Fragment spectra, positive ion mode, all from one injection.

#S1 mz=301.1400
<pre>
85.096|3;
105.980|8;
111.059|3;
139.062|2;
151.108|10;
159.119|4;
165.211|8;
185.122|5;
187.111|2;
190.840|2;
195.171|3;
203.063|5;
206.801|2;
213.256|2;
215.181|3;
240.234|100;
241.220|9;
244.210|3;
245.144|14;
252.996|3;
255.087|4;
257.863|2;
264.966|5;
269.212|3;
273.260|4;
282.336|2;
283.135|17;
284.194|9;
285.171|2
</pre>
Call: Tentative composition C16H22NaO4+. A better scan would help confirm this. RT = 605 s

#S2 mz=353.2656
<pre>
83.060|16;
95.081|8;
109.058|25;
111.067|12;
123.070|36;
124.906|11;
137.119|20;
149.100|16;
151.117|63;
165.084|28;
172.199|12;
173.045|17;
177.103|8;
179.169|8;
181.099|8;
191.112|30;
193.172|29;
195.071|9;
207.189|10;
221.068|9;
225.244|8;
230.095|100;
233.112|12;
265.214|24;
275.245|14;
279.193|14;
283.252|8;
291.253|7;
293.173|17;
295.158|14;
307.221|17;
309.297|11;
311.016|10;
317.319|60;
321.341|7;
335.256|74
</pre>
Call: Mass differences fit H2O to 335.256. Fragments with one fitting formula: 83.060 C4H7N2+. RT = 581 s

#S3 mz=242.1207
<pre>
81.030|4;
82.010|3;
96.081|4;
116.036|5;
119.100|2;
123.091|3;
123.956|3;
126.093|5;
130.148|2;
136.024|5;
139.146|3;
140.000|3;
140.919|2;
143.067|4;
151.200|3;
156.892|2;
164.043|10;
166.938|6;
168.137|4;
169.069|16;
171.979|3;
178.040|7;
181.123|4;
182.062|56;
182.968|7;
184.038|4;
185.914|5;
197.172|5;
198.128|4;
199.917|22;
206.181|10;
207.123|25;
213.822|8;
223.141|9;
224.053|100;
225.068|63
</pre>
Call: Tentative composition C12H20NO2S+. A better scan would help confirm this. Much of the strong signal is not assigned to this ion. RT = 649 s

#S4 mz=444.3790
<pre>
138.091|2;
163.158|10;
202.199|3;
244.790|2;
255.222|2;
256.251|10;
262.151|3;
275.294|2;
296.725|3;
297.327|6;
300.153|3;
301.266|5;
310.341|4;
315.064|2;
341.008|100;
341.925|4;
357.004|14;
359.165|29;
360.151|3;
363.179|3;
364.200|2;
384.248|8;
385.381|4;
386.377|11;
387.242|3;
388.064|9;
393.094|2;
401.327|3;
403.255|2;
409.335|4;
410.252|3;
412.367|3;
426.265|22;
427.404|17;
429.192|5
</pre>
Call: Reads as siloxane background ion. A better scan would help confirm this. (p = 0.93). RT = 614 s

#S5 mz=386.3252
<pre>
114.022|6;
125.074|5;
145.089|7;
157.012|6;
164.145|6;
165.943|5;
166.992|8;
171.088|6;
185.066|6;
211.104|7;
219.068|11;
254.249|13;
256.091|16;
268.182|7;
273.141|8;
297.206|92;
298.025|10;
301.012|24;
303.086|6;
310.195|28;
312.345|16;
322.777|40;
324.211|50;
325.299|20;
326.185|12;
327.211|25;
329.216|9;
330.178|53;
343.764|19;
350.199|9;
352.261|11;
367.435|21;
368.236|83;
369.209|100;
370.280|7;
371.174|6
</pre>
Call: Tentative composition C22H44NO4+. Much of the strong signal is not assigned to this ion. RT = 589 s

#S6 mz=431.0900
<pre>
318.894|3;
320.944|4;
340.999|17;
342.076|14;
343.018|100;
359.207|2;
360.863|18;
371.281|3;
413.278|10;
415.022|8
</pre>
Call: Reads as inorganic or metal-containing ion. A better scan would help confirm this. (p = 0.77). RT = 567 s

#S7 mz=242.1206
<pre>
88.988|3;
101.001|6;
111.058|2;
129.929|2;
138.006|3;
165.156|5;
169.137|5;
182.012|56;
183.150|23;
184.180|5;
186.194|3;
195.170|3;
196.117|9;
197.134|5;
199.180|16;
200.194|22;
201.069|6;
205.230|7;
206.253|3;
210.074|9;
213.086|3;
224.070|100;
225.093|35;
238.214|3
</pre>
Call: Tentative composition C12H20NO2S+. A better scan would help confirm this. Much of the strong signal is not assigned to this ion. RT = 624 s

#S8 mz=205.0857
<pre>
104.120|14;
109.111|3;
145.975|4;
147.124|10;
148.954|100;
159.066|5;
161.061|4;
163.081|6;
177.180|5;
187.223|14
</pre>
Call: Tentative composition C12H13O3+. A better scan would help confirm this. Much of the strong signal is not assigned to this ion. RT = 646 s

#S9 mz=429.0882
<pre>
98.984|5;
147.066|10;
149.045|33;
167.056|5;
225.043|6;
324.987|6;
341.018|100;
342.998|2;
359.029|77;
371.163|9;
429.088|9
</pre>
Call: Reads as siloxane background ion. (p = 0.95). RT = 616 s

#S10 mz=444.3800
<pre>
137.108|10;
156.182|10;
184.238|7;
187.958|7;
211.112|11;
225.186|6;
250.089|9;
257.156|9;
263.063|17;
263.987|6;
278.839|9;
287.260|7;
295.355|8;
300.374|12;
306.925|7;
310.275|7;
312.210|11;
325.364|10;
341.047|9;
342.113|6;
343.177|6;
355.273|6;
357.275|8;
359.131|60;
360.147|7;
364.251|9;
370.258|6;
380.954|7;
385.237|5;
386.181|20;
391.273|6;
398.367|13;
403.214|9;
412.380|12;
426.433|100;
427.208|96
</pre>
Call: Tentative composition C24H50N3O4+. A better scan would help confirm this. Much of the strong signal is not assigned to this ion. RT = 583 s

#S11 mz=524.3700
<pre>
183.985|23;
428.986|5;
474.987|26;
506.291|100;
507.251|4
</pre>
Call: Tentative composition C26H55NO7P+. Much of the strong signal is not assigned to this ion. RT = 598 s

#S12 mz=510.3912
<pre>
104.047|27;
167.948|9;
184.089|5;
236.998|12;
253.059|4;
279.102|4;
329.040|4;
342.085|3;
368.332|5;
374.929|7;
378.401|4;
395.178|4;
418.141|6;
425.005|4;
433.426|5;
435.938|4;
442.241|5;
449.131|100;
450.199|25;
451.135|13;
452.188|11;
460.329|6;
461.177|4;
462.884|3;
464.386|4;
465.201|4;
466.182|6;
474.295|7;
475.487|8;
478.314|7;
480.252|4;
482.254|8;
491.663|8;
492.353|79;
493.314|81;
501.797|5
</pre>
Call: Tentative composition C26H57NO6P+. A better scan would help confirm this. Much of the strong signal is not assigned to this ion. RT = 609 s

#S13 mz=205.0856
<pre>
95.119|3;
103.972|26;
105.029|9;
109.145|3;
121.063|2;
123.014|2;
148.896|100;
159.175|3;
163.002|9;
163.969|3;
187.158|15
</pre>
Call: Tentative composition C12H13O3+. A better scan would help confirm this. Much of the strong signal is not assigned to this ion. RT = 572 s

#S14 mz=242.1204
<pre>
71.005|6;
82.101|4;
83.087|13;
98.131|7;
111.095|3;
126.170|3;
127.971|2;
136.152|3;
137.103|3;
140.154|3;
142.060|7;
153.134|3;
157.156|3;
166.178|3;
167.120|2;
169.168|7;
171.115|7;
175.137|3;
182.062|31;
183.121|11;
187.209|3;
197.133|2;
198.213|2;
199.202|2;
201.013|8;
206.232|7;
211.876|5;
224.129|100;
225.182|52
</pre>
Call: Tentative composition C12H20NO2S+. A better scan would help confirm this. Much of the strong signal is not assigned to this ion. RT = 586 s

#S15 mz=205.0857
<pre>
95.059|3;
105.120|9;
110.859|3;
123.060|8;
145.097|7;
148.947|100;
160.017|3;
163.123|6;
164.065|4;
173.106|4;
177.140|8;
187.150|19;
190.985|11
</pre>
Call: Tentative composition C12H13O3+. A better scan would help confirm this. Much of the strong signal is not assigned to this ion. RT = 607 s

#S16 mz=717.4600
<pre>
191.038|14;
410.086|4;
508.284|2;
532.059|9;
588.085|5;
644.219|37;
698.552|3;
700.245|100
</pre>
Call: Tentative composition C42H61N4O6+. A better scan would help confirm this. Much of the strong signal is not assigned to this ion. RT = 629 s

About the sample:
Source: Homo sapiens
Instrument: LTQ Velos ETD
Preparation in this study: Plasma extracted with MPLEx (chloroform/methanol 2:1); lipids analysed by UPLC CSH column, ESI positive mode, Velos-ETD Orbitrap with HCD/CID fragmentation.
Clinical group: undiagnosed disease network participant (proband or relative)
Method: LC-MS/MS lipidomics, positive mode
Material: blood plasma
Data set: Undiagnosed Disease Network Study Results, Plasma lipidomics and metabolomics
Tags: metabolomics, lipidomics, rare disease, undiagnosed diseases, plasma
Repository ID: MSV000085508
